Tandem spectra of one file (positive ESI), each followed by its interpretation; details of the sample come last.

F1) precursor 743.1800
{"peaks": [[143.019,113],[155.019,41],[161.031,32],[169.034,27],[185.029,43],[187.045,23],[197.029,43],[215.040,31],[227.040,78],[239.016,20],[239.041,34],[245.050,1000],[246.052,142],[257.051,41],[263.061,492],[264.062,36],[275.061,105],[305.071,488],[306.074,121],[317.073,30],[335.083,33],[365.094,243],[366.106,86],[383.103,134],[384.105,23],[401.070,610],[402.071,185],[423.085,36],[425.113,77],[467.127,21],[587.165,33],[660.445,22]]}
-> Ranked ion formulas (unconfirmed): C35H35O18+ (score 0.46, explains 100%). Observed at 19 s.

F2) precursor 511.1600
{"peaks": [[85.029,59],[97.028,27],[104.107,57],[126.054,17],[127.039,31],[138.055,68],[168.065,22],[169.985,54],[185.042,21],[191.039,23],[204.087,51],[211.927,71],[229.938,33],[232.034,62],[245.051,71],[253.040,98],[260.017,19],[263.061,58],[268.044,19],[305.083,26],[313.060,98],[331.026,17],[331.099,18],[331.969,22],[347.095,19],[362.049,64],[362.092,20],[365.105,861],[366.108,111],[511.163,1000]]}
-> Tentative composition C18H32NaO15+. Possibly formed in the source. Observed at 19 s.
Peak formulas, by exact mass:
  m/z 85.029 C4H5O2+
  m/z 245.051 C6H13O10+
  m/z 263.061 C6H15O11+
  m/z 365.105 C12H22NaO11+
  m/z 511.163 precursor

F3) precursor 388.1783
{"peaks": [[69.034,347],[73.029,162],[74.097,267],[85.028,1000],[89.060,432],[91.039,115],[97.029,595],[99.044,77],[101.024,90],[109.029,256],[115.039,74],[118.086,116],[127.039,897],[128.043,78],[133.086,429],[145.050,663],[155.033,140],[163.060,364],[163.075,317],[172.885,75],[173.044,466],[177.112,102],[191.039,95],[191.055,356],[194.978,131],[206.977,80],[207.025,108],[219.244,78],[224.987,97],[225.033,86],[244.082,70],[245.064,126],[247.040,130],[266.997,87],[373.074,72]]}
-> Tentative composition C14H30NO11+. A better scan would help confirm this. Observed at 20 s.
Peak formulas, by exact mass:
  m/z 69.034 C4H5O+
  m/z 73.029 C3H5O2+
  m/z 85.028 C4H5O2+
  m/z 89.060 C4H9O2+
  m/z 91.039 C3H7O3+
  m/z 97.029 C5H5O2+
  m/z 99.044 C5H7O2+
  m/z 101.024 C4H5O3+
  m/z 109.029 C6H5O2+
  m/z 115.039 C5H7O3+
  m/z 127.039 C6H7O3+
  m/z 133.086 C6H13O3+
  m/z 145.050 C6H9O4+
  m/z 155.033 C7H7O4+
  m/z 163.060 C6H11O5+
  m/z 163.075 C10H11O2+
  m/z 173.044 C7H9O5+
  m/z 177.112 C8H17O4+
  m/z 191.055 C7H11O6+
  m/z 194.978 C4H3O9+
  m/z 206.977 C5H3O9+

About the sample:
Organism: Homo sapiens
Instrument: Q Exactive
Study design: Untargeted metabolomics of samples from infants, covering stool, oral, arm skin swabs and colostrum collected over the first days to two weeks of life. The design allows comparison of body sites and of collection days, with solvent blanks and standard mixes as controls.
Extract: ethanol-water (9:1)
Time: day 5
Material: oral cavity swab
Method: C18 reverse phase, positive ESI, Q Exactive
Tags: SEED, untargeted metabolomics, fecal
MassIVE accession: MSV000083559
